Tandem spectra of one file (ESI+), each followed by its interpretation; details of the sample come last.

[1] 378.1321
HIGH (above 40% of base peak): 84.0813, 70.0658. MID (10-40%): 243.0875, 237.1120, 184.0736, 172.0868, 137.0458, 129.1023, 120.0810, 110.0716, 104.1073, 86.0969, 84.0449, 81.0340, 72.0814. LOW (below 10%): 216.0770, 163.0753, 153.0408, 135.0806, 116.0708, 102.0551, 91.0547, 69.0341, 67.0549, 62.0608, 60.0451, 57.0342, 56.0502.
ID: Small ions: 172.0868 C10H10N3+, 120.0810 C8H10N+, 116.0708 C5H10NO2+, 110.0716 C5H8N3+, 104.1073 C5H14NO+, 102.0551 C4H8NO2+, 91.0547 C7H7+, 86.0969 C5H12N+, 84.0813 C5H10N+, 84.0449 C4H6NO+, 81.0340 C5H5O+, 72.0814 C4H10N+, 70.0658 C4H8N+, 69.0341 C4H5O+, 67.0549 C5H7+, 62.0608 C2H8NO+, 60.0451 C2H6NO+, 57.0342 C3H5O+, 56.0502 C3H6N+. Possible markers: 110.0716 (histidine immonium), 84.0813 (lysine or pipecolate immonium), 84.0449 (glutamate or glutamine fragment). Candidate ion formulas, none certain: C17H21ClN5O3+ 0.09. Retention time: 2.1 min.

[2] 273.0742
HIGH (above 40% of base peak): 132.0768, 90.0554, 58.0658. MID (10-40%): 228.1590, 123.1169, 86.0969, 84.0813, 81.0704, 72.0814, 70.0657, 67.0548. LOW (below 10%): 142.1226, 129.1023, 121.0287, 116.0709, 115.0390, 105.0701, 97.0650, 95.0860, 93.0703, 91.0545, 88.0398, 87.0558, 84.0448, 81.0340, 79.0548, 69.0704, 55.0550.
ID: Small ions: 116.0709 C5H10NO2+, 115.0390 C5H7O3+, 105.0701 C8H9+, 97.0650 C6H9O+, 95.0860 C7H11+, 93.0703 C7H9+, 91.0545 C7H7+, 90.0554 C3H8NO2+, 88.0398 C3H6NO2+, 87.0558 C3H7N2O+, 86.0969 C5H12N+, 84.0813 C5H10N+, 84.0448 C4H6NO+, 81.0704 C6H9+, 81.0340 C5H5O+, 79.0548 C6H7+, 72.0814 C4H10N+, 70.0657 C4H8N+, 69.0704 C5H9+, 67.0548 C5H7+, 58.0658 C3H8N+, 55.0550 C4H7+. Possible markers: 86.0969 (leucine or isoleucine immonium), 84.0813 (lysine or pipecolate immonium), 70.0657 (proline immonium). Retention time: 2.1 min.

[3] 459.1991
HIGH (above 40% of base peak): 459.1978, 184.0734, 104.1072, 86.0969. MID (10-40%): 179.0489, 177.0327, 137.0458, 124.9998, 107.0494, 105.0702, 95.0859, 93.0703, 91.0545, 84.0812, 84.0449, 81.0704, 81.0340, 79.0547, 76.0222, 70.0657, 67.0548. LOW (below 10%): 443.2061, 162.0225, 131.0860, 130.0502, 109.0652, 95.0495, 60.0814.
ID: Small ions: 131.0860 C10H11+, 130.0502 C5H8NO3+, 109.0652 C7H9O+, 107.0494 C7H7O+, 105.0702 C8H9+, 104.1072 C5H14NO+, 95.0859 C7H11+, 95.0495 C6H7O+, 93.0703 C7H9+, 91.0545 C7H7+, 86.0969 C5H12N+, 84.0812 C5H10N+, 84.0449 C4H6NO+, 81.0704 C6H9+, 81.0340 C5H5O+, 79.0547 C6H7+, 70.0657 C4H8N+, 67.0548 C5H7+, 60.0814 C3H10N+. Possible markers: 104.1072 (choline), 91.0545 (benzyl or tropylium), 84.0812 (lysine or pipecolate immonium). Retention time: 2.4 min.

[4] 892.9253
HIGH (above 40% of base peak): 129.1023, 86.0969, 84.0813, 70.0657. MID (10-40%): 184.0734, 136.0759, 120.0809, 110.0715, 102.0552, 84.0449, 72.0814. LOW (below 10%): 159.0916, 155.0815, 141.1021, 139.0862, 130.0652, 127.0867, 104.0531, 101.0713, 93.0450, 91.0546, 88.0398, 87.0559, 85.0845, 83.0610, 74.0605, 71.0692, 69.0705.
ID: Small ions: 159.0916 C10H11N2+, 120.0809 C8H10N+, 110.0715 C5H8N3+, 102.0552 C4H8NO2+, 101.0713 C4H9N2O+, 91.0546 C7H7+, 86.0969 C5H12N+, 84.0813 C5H10N+, 84.0449 C4H6NO+, 83.0610 C4H7N2+, 74.0605 C3H8NO+, 72.0814 C4H10N+, 70.0657 C4H8N+, 69.0705 C5H9+. Possible markers: 120.0809 (phenylalanine immonium), 110.0715 (histidine immonium), 84.0813 (lysine or pipecolate immonium). Retention time: 5.9 min.

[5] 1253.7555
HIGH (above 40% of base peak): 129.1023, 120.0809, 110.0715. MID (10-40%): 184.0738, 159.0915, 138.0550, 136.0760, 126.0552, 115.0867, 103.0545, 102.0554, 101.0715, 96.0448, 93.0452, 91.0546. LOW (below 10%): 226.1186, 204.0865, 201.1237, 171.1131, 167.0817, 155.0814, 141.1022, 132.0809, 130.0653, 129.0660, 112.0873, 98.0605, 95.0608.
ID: Small ions: 159.0915 C10H11N2+, 136.0760 C8H10NO+, 132.0809 C9H10N+, 130.0653 C9H8N+, 129.0660 C5H9N2O2+, 120.0809 C8H10N+, 115.0867 C5H11N2O+, 112.0873 C5H10N3+, 110.0715 C5H8N3+, 103.0545 C8H7+, 102.0554 C4H8NO2+, 101.0715 C4H9N2O+, 98.0605 C5H8NO+, 96.0448 C5H6NO+, 95.0608 C5H7N2+, 93.0452 C5H5N2+, 91.0546 C7H7+. Possible markers: 136.0760 (tyrosine immonium), 120.0809 (phenylalanine immonium), 110.0715 (histidine immonium). Retention time: 5.9 min.

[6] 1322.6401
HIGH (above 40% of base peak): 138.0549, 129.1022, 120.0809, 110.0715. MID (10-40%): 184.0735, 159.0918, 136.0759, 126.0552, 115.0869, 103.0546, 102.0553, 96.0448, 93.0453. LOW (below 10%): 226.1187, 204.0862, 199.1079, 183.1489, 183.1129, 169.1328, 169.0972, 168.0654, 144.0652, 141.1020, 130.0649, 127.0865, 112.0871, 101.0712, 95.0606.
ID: Small ions: 159.0918 C10H11N2+, 144.0652 C6H10NO3+, 130.0649 C9H8N+, 120.0809 C8H10N+, 115.0869 C5H11N2O+, 112.0871 C5H10N3+, 110.0715 C5H8N3+, 103.0546 C8H7+, 102.0553 C4H8NO2+, 101.0712 C4H9N2O+, 96.0448 C5H6NO+, 95.0606 C5H7N2+, 93.0453 C5H5N2+. Possible markers: 120.0809 (phenylalanine immonium), 110.0715 (histidine immonium). Retention time: 5.9 min.

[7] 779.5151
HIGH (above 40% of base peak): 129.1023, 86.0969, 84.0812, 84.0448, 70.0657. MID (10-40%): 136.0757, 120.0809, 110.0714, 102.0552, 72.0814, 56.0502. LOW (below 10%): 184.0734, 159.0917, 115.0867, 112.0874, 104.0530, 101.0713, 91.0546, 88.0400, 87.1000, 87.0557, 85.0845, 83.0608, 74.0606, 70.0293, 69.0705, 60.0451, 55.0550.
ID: Small ions: 159.0917 C10H11N2+, 120.0809 C8H10N+, 110.0714 C5H8N3+, 102.0552 C4H8NO2+, 101.0713 C4H9N2O+, 91.0546 C7H7+, 88.0400 C3H6NO2+, 87.0557 C3H7N2O+, 86.0969 C5H12N+, 84.0812 C5H10N+, 84.0448 C4H6NO+, 83.0608 C4H7N2+, 74.0606 C3H8NO+, 72.0814 C4H10N+, 70.0657 C4H8N+, 69.0705 C5H9+, 60.0451 C2H6NO+, 56.0502 C3H6N+, 55.0550 C4H7+. Possible markers: 120.0809 (phenylalanine immonium), 110.0714 (histidine immonium), 84.0812 (lysine or pipecolate immonium). Retention time: 6.0 min.

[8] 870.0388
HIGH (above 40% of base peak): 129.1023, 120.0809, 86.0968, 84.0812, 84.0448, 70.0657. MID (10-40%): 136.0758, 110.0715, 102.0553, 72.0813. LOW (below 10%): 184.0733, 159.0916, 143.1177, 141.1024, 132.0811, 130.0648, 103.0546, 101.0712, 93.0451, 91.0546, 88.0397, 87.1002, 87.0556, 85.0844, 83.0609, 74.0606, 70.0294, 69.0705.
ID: Small ions: 159.0916 C10H11N2+, 130.0648 C9H8N+, 120.0809 C8H10N+, 110.0715 C5H8N3+, 102.0553 C4H8NO2+, 101.0712 C4H9N2O+, 91.0546 C7H7+, 88.0397 C3H6NO2+, 86.0968 C5H12N+, 84.0812 C5H10N+, 84.0448 C4H6NO+, 83.0609 C4H7N2+, 74.0606 C3H8NO+, 72.0813 C4H10N+, 70.0657 C4H8N+, 69.0705 C5H9+. Possible markers: 120.0809 (phenylalanine immonium), 110.0715 (histidine immonium), 84.0812 (lysine or pipecolate immonium). Retention time: 6.0 min.

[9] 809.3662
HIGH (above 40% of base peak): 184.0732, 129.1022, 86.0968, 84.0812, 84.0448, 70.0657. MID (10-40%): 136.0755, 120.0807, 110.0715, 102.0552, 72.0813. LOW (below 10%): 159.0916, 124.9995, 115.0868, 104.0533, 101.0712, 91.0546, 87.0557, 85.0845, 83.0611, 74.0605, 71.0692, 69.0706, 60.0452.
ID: Small ions: 120.0807 C8H10N+, 110.0715 C5H8N3+, 102.0552 C4H8NO2+, 101.0712 C4H9N2O+, 91.0546 C7H7+, 86.0968 C5H12N+, 84.0812 C5H10N+, 84.0448 C4H6NO+, 83.0611 C4H7N2+, 74.0605 C3H8NO+, 72.0813 C4H10N+, 70.0657 C4H8N+, 69.0706 C5H9+, 60.0452 C2H6NO+. Possible markers: 120.0807 (phenylalanine immonium), 110.0715 (histidine immonium), 84.0812 (lysine or pipecolate immonium). Retention time: 6.1 min.

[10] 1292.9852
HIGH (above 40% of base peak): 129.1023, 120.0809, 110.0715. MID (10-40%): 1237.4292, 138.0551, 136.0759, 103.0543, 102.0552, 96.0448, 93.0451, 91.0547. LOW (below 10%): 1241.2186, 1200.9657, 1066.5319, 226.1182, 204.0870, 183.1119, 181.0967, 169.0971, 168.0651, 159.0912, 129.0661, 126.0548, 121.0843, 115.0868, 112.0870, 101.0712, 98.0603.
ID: Small ions: 129.0661 C5H9N2O2+, 120.0809 C8H10N+, 115.0868 C5H11N2O+, 112.0870 C5H10N3+, 110.0715 C5H8N3+, 103.0543 C8H7+, 102.0552 C4H8NO2+, 101.0712 C4H9N2O+, 98.0603 C5H8NO+, 96.0448 C5H6NO+, 93.0451 C5H5N2+, 91.0547 C7H7+. Possible markers: 120.0809 (phenylalanine immonium), 110.0715 (histidine immonium), 91.0547 (benzyl or tropylium). Retention time: 6.1 min.

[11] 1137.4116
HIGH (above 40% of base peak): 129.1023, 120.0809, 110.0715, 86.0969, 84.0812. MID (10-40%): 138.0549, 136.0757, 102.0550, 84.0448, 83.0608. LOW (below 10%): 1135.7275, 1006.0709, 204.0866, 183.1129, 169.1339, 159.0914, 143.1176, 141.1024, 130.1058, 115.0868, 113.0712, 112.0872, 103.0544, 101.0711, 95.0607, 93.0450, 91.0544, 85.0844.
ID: Small ions: 159.0914 C10H11N2+, 120.0809 C8H10N+, 115.0868 C5H11N2O+, 112.0872 C5H10N3+, 110.0715 C5H8N3+, 103.0544 C8H7+, 102.0550 C4H8NO2+, 101.0711 C4H9N2O+, 95.0607 C5H7N2+, 93.0450 C5H5N2+, 91.0544 C7H7+, 86.0969 C5H12N+, 84.0812 C5H10N+, 84.0448 C4H6NO+, 83.0608 C4H7N2+. Possible markers: 120.0809 (phenylalanine immonium), 110.0715 (histidine immonium), 86.0969 (leucine or isoleucine immonium). Retention time: 6.1 min.

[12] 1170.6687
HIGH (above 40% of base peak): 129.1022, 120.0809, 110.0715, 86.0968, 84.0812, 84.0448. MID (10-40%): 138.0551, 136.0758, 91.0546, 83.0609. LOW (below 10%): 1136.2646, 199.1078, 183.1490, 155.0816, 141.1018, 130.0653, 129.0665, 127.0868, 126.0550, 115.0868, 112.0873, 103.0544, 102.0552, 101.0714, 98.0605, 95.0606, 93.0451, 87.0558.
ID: Small ions: 120.0809 C8H10N+, 110.0715 C5H8N3+, 103.0544 C8H7+, 101.0714 C4H9N2O+, 95.0606 C5H7N2+, 93.0451 C5H5N2+, 91.0546 C7H7+, 86.0968 C5H12N+, 84.0812 C5H10N+, 84.0448 C4H6NO+, 83.0609 C4H7N2+. Possible markers: 120.0809 (phenylalanine immonium), 110.0715 (histidine immonium), 84.0812 (lysine or pipecolate immonium). Retention time: 6.1 min.

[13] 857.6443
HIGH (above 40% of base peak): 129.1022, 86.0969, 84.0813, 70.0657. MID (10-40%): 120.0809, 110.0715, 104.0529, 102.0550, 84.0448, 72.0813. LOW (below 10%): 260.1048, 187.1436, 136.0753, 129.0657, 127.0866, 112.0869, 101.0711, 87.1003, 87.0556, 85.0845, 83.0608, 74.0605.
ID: Small ions: 120.0809 C8H10N+, 110.0715 C5H8N3+, 102.0550 C4H8NO2+, 101.0711 C4H9N2O+, 87.0556 C3H7N2O+, 86.0969 C5H12N+, 84.0813 C5H10N+, 84.0448 C4H6NO+, 74.0605 C3H8NO+, 72.0813 C4H10N+, 70.0657 C4H8N+. Possible markers: 120.0809 (phenylalanine immonium), 110.0715 (histidine immonium), 84.0813 (lysine or pipecolate immonium). Retention time: 6.1 min.

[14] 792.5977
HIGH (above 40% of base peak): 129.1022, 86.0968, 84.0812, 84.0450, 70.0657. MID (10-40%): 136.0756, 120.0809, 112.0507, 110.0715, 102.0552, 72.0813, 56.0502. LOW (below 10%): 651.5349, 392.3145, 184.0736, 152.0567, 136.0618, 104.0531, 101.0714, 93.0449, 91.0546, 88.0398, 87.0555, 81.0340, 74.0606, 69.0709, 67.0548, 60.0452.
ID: Small ions: 120.0809 C8H10N+, 112.0507 C4H6N3O+, 110.0715 C5H8N3+, 102.0552 C4H8NO2+, 101.0714 C4H9N2O+, 91.0546 C7H7+, 86.0968 C5H12N+, 84.0812 C5H10N+, 84.0450 C4H6NO+, 81.0340 C5H5O+, 74.0606 C3H8NO+, 72.0813 C4H10N+, 70.0657 C4H8N+, 56.0502 C3H6N+. Possible markers: 120.0809 (phenylalanine immonium), 110.0715 (histidine immonium), 84.0812 (lysine or pipecolate immonium). Retention time: 6.1 min.

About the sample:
Species: Mus musculus
Instrument: Q Exactive
Sample metadata: material: heart slices; method: C8 column, positive mode, Q Exactive; extract: methanol-water (1:1); treatment: vehicle; latitude and longitude as deposited: 35.19 N, 97.44 W
Title: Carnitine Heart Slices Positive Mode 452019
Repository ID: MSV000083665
